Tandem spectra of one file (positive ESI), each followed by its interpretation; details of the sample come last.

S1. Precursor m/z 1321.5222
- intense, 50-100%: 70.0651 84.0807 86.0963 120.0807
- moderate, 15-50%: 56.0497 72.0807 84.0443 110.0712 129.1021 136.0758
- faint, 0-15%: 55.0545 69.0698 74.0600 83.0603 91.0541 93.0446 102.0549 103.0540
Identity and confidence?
Low-mass fragments fit 136.0758 C8H10NO+, 129.1021 C6H13N2O+, 120.0807 C8H10N+, 110.0712 C5H8N3+, 103.0540 C8H7+, 102.0549 C4H8NO2+, 93.0446 C5H5N2+, 91.0541 C7H7+, 86.0963 C5H12N+, 84.0807 C5H10N+, 84.0443 C4H6NO+, 83.0603 C4H7N2+, 74.0600 C3H8NO+, 72.0807 C4H10N+, 70.0651 C4H8N+, 69.0698 C5H9+, 56.0497 C3H6N+, 55.0545 C4H7+. Possible markers: 136.0758 (tyrosine immonium), 120.0807 (phenylalanine immonium), 110.0712 (histidine immonium). Formula: undetermined. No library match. Eluted at 5.2 min.

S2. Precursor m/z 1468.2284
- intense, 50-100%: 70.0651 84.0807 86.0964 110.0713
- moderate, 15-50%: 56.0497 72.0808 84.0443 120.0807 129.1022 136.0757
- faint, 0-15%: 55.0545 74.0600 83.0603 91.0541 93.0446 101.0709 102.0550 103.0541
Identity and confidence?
Low-mass fragments fit 136.0757 C8H10NO+, 129.1022 C6H13N2O+, 120.0807 C8H10N+, 110.0713 C5H8N3+, 103.0541 C8H7+, 102.0550 C4H8NO2+, 101.0709 C4H9N2O+, 93.0446 C5H5N2+, 91.0541 C7H7+, 86.0964 C5H12N+, 84.0807 C5H10N+, 84.0443 C4H6NO+, 83.0603 C4H7N2+, 74.0600 C3H8NO+, 72.0808 C4H10N+, 70.0651 C4H8N+, 56.0497 C3H6N+, 55.0545 C4H7+. Possible markers: 136.0757 (tyrosine immonium), 120.0807 (phenylalanine immonium), 110.0713 (histidine immonium). Formula: undetermined. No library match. Eluted at 5.2 min.

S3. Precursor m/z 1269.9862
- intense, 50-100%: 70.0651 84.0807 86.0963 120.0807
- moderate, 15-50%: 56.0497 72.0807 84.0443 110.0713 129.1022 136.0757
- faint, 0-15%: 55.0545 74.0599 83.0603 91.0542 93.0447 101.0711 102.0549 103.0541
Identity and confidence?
Low-mass fragments fit 136.0757 C8H10NO+, 129.1022 C6H13N2O+, 120.0807 C8H10N+, 110.0713 C5H8N3+, 103.0541 C8H7+, 102.0549 C4H8NO2+, 101.0711 C4H9N2O+, 93.0447 C5H5N2+, 91.0542 C7H7+, 86.0963 C5H12N+, 84.0807 C5H10N+, 84.0443 C4H6NO+, 83.0603 C4H7N2+, 74.0599 C3H8NO+, 72.0807 C4H10N+, 70.0651 C4H8N+, 56.0497 C3H6N+, 55.0545 C4H7+. Possible markers: 136.0757 (tyrosine immonium), 120.0807 (phenylalanine immonium), 110.0713 (histidine immonium). Formula: undetermined. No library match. Eluted at 5.3 min.

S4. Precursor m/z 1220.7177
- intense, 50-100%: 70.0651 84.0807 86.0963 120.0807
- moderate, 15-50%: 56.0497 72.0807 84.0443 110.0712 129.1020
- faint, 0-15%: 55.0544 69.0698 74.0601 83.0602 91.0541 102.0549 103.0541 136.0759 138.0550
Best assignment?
Low-mass fragments fit 138.0550 C7H8NO2+, 136.0759 C8H10NO+, 129.1020 C6H13N2O+, 120.0807 C8H10N+, 110.0712 C5H8N3+, 103.0541 C8H7+, 102.0549 C4H8NO2+, 91.0541 C7H7+, 86.0963 C5H12N+, 84.0807 C5H10N+, 84.0443 C4H6NO+, 83.0602 C4H7N2+, 74.0601 C3H8NO+, 72.0807 C4H10N+, 70.0651 C4H8N+, 69.0698 C5H9+, 56.0497 C3H6N+, 55.0544 C4H7+. Possible markers: 120.0807 (phenylalanine immonium), 110.0712 (histidine immonium), 86.0963 (leucine or isoleucine immonium). Formula: undetermined. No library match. Eluted at 5.3 min.

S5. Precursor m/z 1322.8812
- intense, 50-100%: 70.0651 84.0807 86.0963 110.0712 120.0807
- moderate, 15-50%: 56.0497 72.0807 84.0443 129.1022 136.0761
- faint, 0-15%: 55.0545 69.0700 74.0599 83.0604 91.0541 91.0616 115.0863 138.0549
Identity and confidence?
Low-mass fragments fit 138.0549 C7H8NO2+, 129.1022 C6H13N2O+, 120.0807 C8H10N+, 115.0863 C5H11N2O+, 110.0712 C5H8N3+, 91.0541 C7H7+, 86.0963 C5H12N+, 84.0807 C5H10N+, 84.0443 C4H6NO+, 83.0604 C4H7N2+, 74.0599 C3H8NO+, 72.0807 C4H10N+, 70.0651 C4H8N+, 69.0700 C5H9+, 56.0497 C3H6N+, 55.0545 C4H7+. Possible markers: 120.0807 (phenylalanine immonium), 110.0712 (histidine immonium), 86.0963 (leucine or isoleucine immonium). Formula: undetermined. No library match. Eluted at 5.3 min.

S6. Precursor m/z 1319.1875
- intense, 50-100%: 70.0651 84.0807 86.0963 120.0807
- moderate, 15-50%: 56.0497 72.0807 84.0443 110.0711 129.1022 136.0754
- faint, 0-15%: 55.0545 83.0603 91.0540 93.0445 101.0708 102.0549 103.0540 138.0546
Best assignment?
Low-mass fragments fit 138.0546 C7H8NO2+, 136.0754 C8H10NO+, 129.1022 C6H13N2O+, 120.0807 C8H10N+, 110.0711 C5H8N3+, 103.0540 C8H7+, 102.0549 C4H8NO2+, 101.0708 C4H9N2O+, 93.0445 C5H5N2+, 91.0540 C7H7+, 86.0963 C5H12N+, 84.0807 C5H10N+, 84.0443 C4H6NO+, 83.0603 C4H7N2+, 72.0807 C4H10N+, 70.0651 C4H8N+, 56.0497 C3H6N+, 55.0545 C4H7+. Possible markers: 136.0754 (tyrosine immonium), 120.0807 (phenylalanine immonium), 110.0711 (histidine immonium). Formula: undetermined. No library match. Eluted at 5.3 min.

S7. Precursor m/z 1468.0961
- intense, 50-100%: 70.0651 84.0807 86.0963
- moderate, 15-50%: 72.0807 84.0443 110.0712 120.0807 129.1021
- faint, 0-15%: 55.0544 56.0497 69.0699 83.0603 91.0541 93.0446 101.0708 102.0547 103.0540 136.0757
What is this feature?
Low-mass fragments fit 136.0757 C8H10NO+, 129.1021 C6H13N2O+, 120.0807 C8H10N+, 110.0712 C5H8N3+, 103.0540 C8H7+, 102.0547 C4H8NO2+, 93.0446 C5H5N2+, 91.0541 C7H7+, 86.0963 C5H12N+, 84.0807 C5H10N+, 84.0443 C4H6NO+, 83.0603 C4H7N2+, 72.0807 C4H10N+, 70.0651 C4H8N+, 56.0497 C3H6N+, 55.0544 C4H7+. Possible markers: 120.0807 (phenylalanine immonium), 110.0712 (histidine immonium), 86.0963 (leucine or isoleucine immonium). Formula: undetermined. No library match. Eluted at 5.4 min.

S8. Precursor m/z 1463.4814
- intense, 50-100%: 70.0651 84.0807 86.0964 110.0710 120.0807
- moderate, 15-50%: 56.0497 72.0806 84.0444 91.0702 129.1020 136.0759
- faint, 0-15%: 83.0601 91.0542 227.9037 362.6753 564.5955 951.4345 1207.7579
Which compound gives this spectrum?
Low-mass fragments fit 136.0759 C8H10NO+, 129.1020 C6H13N2O+, 120.0807 C8H10N+, 110.0710 C5H8N3+, 91.0542 C7H7+, 86.0964 C5H12N+, 84.0807 C5H10N+, 84.0444 C4H6NO+, 83.0601 C4H7N2+, 72.0806 C4H10N+, 70.0651 C4H8N+, 56.0497 C3H6N+. Possible markers: 136.0759 (tyrosine immonium), 120.0807 (phenylalanine immonium), 110.0710 (histidine immonium). Formula: undetermined. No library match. Eluted at 5.5 min.

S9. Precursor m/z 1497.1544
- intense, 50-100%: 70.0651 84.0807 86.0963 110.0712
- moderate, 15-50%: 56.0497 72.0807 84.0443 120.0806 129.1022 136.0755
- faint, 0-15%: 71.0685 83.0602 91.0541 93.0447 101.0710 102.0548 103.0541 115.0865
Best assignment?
Low-mass fragments fit 136.0755 C8H10NO+, 129.1022 C6H13N2O+, 120.0806 C8H10N+, 115.0865 C5H11N2O+, 110.0712 C5H8N3+, 103.0541 C8H7+, 102.0548 C4H8NO2+, 101.0710 C4H9N2O+, 93.0447 C5H5N2+, 91.0541 C7H7+, 86.0963 C5H12N+, 84.0807 C5H10N+, 84.0443 C4H6NO+, 83.0602 C4H7N2+, 72.0807 C4H10N+, 70.0651 C4H8N+, 56.0497 C3H6N+. Possible markers: 136.0755 (tyrosine immonium), 120.0806 (phenylalanine immonium), 110.0712 (histidine immonium). Formula: undetermined. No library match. Eluted at 5.6 min.

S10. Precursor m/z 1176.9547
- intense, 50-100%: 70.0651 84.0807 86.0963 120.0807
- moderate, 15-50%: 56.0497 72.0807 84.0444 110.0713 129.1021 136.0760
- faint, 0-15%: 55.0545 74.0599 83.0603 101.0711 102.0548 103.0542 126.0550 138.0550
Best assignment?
Low-mass fragments fit 138.0550 C7H8NO2+, 136.0760 C8H10NO+, 129.1021 C6H13N2O+, 126.0550 C6H8NO2+, 120.0807 C8H10N+, 110.0713 C5H8N3+, 103.0542 C8H7+, 102.0548 C4H8NO2+, 101.0711 C4H9N2O+, 86.0963 C5H12N+, 84.0807 C5H10N+, 84.0444 C4H6NO+, 83.0603 C4H7N2+, 74.0599 C3H8NO+, 72.0807 C4H10N+, 70.0651 C4H8N+, 56.0497 C3H6N+, 55.0545 C4H7+. Possible markers: 136.0760 (tyrosine immonium), 120.0807 (phenylalanine immonium), 110.0713 (histidine immonium). Formula: undetermined. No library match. Eluted at 5.6 min.

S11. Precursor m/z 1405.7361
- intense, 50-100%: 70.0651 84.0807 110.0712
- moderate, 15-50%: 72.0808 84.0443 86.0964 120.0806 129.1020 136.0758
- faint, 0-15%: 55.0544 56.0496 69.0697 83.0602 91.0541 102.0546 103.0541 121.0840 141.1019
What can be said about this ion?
Low-mass fragments fit 141.1019 C7H13N2O+, 136.0758 C8H10NO+, 129.1020 C6H13N2O+, 120.0806 C8H10N+, 110.0712 C5H8N3+, 103.0541 C8H7+, 102.0546 C4H8NO2+, 91.0541 C7H7+, 86.0964 C5H12N+, 84.0807 C5H10N+, 84.0443 C4H6NO+, 83.0602 C4H7N2+, 72.0808 C4H10N+, 70.0651 C4H8N+, 69.0697 C5H9+, 56.0496 C3H6N+, 55.0544 C4H7+. Possible markers: 136.0758 (tyrosine immonium), 120.0806 (phenylalanine immonium), 110.0712 (histidine immonium). Formula: undetermined. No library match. Eluted at 5.9 min.

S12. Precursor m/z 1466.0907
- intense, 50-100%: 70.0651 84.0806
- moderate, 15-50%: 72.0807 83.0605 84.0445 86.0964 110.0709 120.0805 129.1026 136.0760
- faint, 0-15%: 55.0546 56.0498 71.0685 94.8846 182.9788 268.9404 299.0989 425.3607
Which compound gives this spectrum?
Low-mass fragments fit 136.0760 C8H10NO+, 120.0805 C8H10N+, 110.0709 C5H8N3+, 86.0964 C5H12N+, 84.0806 C5H10N+, 84.0445 C4H6NO+, 83.0605 C4H7N2+, 72.0807 C4H10N+, 70.0651 C4H8N+, 56.0498 C3H6N+, 55.0546 C4H7+. Possible markers: 136.0760 (tyrosine immonium), 120.0805 (phenylalanine immonium), 110.0709 (histidine immonium). Formula: undetermined. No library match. Eluted at 6.1 min.

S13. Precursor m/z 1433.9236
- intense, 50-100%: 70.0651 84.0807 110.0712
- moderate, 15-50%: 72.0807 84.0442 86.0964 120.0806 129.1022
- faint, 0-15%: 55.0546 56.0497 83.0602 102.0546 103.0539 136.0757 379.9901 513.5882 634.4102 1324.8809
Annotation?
Low-mass fragments fit 136.0757 C8H10NO+, 129.1022 C6H13N2O+, 120.0806 C8H10N+, 110.0712 C5H8N3+, 103.0539 C8H7+, 102.0546 C4H8NO2+, 86.0964 C5H12N+, 84.0807 C5H10N+, 84.0442 C4H6NO+, 83.0602 C4H7N2+, 72.0807 C4H10N+, 70.0651 C4H8N+, 56.0497 C3H6N+, 55.0546 C4H7+. Possible markers: 120.0806 (phenylalanine immonium), 110.0712 (histidine immonium), 86.0964 (leucine or isoleucine immonium). Formula: undetermined. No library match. Eluted at 6.2 min.

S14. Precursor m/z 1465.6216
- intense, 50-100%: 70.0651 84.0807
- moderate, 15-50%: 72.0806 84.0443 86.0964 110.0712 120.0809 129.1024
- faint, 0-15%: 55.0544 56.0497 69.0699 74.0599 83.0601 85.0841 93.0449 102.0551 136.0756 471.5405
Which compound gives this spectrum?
Low-mass fragments fit 136.0756 C8H10NO+, 129.1024 C6H13N2O+, 120.0809 C8H10N+, 110.0712 C5H8N3+, 102.0551 C4H8NO2+, 93.0449 C5H5N2+, 86.0964 C5H12N+, 84.0807 C5H10N+, 84.0443 C4H6NO+, 83.0601 C4H7N2+, 74.0599 C3H8NO+, 72.0806 C4H10N+, 70.0651 C4H8N+, 69.0699 C5H9+, 56.0497 C3H6N+, 55.0544 C4H7+. Possible markers: 120.0809 (phenylalanine immonium), 110.0712 (histidine immonium), 86.0964 (leucine or isoleucine immonium). Formula: undetermined. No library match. Eluted at 6.3 min.

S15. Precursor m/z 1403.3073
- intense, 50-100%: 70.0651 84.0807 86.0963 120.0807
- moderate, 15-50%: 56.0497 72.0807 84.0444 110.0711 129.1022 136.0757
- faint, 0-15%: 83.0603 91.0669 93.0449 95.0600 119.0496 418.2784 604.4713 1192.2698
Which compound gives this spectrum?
Low-mass fragments fit 136.0757 C8H10NO+, 129.1022 C6H13N2O+, 120.0807 C8H10N+, 110.0711 C5H8N3+, 95.0600 C5H7N2+, 93.0449 C5H5N2+, 86.0963 C5H12N+, 84.0807 C5H10N+, 84.0444 C4H6NO+, 83.0603 C4H7N2+, 72.0807 C4H10N+, 70.0651 C4H8N+, 56.0497 C3H6N+. Possible markers: 136.0757 (tyrosine immonium), 120.0807 (phenylalanine immonium), 110.0711 (histidine immonium). Formula: undetermined. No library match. Eluted at 6.5 min.

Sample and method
Species: Mus musculus
Instrument: Q Exactive
Preparation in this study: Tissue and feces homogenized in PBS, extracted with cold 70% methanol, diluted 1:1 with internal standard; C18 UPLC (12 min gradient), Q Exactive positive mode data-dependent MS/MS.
Sample metadata: extract: 70% methanol; material: blood serum; genotype: Baat knockout
Project: BAAT knockout mouse metabolome
